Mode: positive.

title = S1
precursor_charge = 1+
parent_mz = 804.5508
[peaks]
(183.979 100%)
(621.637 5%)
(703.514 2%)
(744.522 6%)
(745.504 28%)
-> A weak lead: PC 38:7, C46H78NO8P, [M+H]+. This scan alone may not settle the call. (p = 0.66). Observed at 967 s.
Fragment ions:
  745.504: C43H72NO7P+•

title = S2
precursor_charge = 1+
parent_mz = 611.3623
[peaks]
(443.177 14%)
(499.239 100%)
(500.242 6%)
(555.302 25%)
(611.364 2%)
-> Best ion formula, uncertain: C40H52O3P+. Class: Benzene and substituted derivatives. (p = 0.66). Observed at 971 s.
Fragment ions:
  611.364: C40H52O3P+ precursor
  555.302: C36H44O3P+
  499.239: C32H36O3P+
  443.177: C28H28O3P+
Candidates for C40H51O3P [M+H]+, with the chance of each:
  CC(C)(C)c1ccc(OP(Oc2ccc(-c3ccccc3)cc2)Oc2ccc(C(C)(C)C)cc2C(C)(C)C)c(C(C)(C)C)c1 (in silico) 0.10
  something else 0.90

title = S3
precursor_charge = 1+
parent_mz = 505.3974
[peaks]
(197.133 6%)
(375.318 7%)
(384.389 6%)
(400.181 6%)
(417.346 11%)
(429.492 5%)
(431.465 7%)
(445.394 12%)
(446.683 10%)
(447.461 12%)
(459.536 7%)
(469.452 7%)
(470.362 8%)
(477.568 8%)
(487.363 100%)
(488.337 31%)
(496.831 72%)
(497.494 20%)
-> Best ion formula, uncertain: C30H53N2O4+. This scan alone may not settle the call. Observed at 978 s.

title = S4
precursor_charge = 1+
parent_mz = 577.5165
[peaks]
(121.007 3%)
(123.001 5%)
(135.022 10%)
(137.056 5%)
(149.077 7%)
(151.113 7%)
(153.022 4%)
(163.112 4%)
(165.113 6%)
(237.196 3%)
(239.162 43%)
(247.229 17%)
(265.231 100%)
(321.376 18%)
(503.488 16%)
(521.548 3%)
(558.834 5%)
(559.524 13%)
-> Composition C37H69O4+; not identified further. This scan alone may not settle the call. Observed at 980 s.

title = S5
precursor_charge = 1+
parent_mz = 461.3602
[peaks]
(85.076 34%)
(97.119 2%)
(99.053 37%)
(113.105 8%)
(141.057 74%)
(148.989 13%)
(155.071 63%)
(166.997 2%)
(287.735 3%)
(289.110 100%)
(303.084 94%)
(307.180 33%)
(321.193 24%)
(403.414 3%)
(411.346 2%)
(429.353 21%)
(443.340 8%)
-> Composition C29H49O4+; not identified further. This scan alone may not settle the call. Much of the strong signal is not assigned to this ion. Observed at 998 s.

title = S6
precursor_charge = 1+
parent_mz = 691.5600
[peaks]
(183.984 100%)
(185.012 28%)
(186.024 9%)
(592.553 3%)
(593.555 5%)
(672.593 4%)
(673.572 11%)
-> Reads as inorganic or metal-containing ion. (p = 0.65). Observed at 1010 s.

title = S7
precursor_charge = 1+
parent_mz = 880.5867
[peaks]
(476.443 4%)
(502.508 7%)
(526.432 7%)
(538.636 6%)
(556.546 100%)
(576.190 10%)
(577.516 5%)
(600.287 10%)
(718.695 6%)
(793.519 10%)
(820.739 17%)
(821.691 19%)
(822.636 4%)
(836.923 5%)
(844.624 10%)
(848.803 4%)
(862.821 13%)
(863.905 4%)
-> Best ion formula, uncertain: C45H87NO13P+. Observed at 1016 s.

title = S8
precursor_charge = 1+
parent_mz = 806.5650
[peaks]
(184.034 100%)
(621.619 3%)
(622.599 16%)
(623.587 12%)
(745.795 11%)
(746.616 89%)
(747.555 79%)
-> Best ion formula, uncertain: C46H81NO8P+. Observed at 1036 s.

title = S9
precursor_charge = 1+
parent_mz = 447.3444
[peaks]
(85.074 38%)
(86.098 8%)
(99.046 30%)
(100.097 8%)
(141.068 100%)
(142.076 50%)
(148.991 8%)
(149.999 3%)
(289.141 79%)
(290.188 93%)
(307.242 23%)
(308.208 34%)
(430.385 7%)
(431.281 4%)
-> Best ion formula, uncertain: C28H47O4+. This scan alone may not settle the call. Much of the strong signal is not assigned to this ion. Observed at 1046 s.

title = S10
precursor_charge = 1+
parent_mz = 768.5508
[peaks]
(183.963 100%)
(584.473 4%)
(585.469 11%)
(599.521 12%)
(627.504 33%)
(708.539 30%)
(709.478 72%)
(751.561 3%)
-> Likely formula C43H78NO8P ([M+H]+, ion C43H79NO8P+). This scan alone may not settle the call. (p = 0.73). Observed at 1052 s.
Fragment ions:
  709.478: C40H70O8P+
  183.963: C2H3NO7P+

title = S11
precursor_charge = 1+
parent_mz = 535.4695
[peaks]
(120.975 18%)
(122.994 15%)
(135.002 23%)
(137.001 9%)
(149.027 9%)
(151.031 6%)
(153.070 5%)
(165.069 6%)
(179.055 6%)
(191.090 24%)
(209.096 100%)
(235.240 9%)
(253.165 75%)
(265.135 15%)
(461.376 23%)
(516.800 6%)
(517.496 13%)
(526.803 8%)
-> Composition C34H63O4+; not identified further. This scan alone may not settle the call. Observed at 1067 s.

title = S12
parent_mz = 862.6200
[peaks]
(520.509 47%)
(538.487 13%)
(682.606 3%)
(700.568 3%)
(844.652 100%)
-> Composition C46H88NO13+; not identified further. This scan alone may not settle the call. Much of the strong signal is not assigned to this ion. Observed at 1081 s.

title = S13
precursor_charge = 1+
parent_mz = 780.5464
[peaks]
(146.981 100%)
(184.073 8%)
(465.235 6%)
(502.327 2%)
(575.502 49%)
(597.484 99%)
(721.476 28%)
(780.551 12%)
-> Likely formula C42H80NO8P ([M+Na]+, ion C42H80NNaO8P+). Class: Glycerophospholipids. (p = 0.83). Observed at 1128 s.
Fragment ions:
  780.551: C42H80NNaO8P+ precursor
  721.476: C39H71NaO8P+
  575.502: C37H67O4+
  146.981: C2H5NaO4P+

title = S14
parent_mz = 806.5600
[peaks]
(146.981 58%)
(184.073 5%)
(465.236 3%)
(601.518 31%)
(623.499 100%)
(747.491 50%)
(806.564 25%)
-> Probably PC 36:3, C44H82NO8P, as [M+Na]+. (p = 0.83). Observed at 1134 s.
Fragment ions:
  806.564: C44H82NNaO8P+ precursor
  747.491: C41H73NaO8P+
  601.518: C39H69O4+
  146.981: C2H5NaO4P+

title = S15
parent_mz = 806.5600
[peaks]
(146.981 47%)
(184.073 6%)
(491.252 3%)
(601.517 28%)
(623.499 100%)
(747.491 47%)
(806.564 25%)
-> Probably PC 36:3, C44H82NO8P, as [M+Na]+. (p = 0.84). Observed at 1158 s.
Fragment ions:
  806.564: C44H82NNaO8P+ precursor
  747.491: C41H73NaO8P+
  601.517: C39H69O4+
  146.981: C2H5NaO4P+

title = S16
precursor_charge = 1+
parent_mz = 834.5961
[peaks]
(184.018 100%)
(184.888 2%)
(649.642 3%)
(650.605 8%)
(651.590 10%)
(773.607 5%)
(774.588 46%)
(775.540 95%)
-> Best ion formula, uncertain: C48H85NO8P+. This scan alone may not settle the call. Much of the strong signal is not assigned to this ion. Observed at 1171 s.

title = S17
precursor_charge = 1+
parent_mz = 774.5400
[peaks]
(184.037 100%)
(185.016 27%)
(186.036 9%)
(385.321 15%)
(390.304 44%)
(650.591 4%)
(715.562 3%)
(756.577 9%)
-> Best ion formula, uncertain: C45H77NO7P+. This scan alone may not settle the call. (p = 0.83). Observed at 1176 s.
Fragment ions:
  184.037: C4H11NO5P+

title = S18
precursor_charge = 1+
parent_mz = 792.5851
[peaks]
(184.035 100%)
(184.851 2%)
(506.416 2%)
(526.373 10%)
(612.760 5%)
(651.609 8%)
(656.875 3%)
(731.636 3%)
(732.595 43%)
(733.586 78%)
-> Best ion formula, uncertain: C46H83NO7P+. Observed at 1181 s.

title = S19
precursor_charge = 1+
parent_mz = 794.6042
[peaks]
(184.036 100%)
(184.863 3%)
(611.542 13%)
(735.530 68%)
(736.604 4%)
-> Best ion formula, uncertain: C46H85NO7P+. This scan alone may not settle the call. (p = 0.71). Observed at 1182 s.
Fragment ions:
  735.530: C43H76O7P+
  611.542: C44H69N+•
  184.036: C4H11NO5P+

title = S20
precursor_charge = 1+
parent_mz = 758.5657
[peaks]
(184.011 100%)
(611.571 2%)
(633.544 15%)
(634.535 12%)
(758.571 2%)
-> Best ion formula, uncertain: C42H81NO8P+. This scan alone may not settle the call. Much of the strong signal is not assigned to this ion. Observed at 1184 s.

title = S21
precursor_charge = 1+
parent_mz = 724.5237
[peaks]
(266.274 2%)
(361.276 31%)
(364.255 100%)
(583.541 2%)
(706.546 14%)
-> Composition C41H75NO7P+; not identified further. Observed at 1201 s.

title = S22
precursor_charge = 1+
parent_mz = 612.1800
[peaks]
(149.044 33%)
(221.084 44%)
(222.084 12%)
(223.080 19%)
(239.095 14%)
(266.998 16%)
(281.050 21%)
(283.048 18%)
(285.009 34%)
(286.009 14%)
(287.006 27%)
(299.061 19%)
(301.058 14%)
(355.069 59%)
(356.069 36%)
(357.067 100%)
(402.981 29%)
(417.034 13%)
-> By mass alone: 149.044 C5H9O5+. Observed at 1214 s.

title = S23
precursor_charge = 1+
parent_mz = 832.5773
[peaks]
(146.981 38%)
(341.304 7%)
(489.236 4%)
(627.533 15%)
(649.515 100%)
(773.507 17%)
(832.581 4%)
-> A weak lead: PC 38:4, C46H84NO8P, [M+Na]+. (p = 0.50). Observed at 1223 s.
Fragment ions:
  832.581: C46H84NNaO8P+ precursor
  773.507: C43H75NaO8P+
  627.533: C41H71O4+
  489.236: C25H39NaO6P+
  341.304: C21H41O3+
  146.981: C2H5NaO4P+

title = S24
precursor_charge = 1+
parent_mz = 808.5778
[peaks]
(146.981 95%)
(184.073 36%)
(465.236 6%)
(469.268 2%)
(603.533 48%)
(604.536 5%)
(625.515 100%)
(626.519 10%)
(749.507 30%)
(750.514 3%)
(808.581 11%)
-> Composition C44H84NNaO8P+; not identified further. Class: Glycerophospholipids. (p = 0.95). Observed at 1246 s.
Fragment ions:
  808.581: C44H84NNaO8P+ precursor
  749.507: C41H75NaO8P+
  603.533: C39H71O4+
  465.236: C23H39NaO6P+
  146.981: C2H5NaO4P+

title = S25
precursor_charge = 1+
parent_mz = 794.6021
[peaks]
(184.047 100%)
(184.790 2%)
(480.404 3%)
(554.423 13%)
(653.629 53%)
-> Best ion formula, uncertain: C46H85NO7P+. Much of the strong signal is not assigned to this ion. Observed at 1247 s.

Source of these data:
Organism or sample type: Homo sapiens
Mass spectrometer: LTQ Velos ETD
Preparation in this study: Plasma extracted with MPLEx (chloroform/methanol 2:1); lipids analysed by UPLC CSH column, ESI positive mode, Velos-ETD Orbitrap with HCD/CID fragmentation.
Method: LC-MS/MS lipidomics, positive mode
Clinical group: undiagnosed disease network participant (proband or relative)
Material: blood plasma
Data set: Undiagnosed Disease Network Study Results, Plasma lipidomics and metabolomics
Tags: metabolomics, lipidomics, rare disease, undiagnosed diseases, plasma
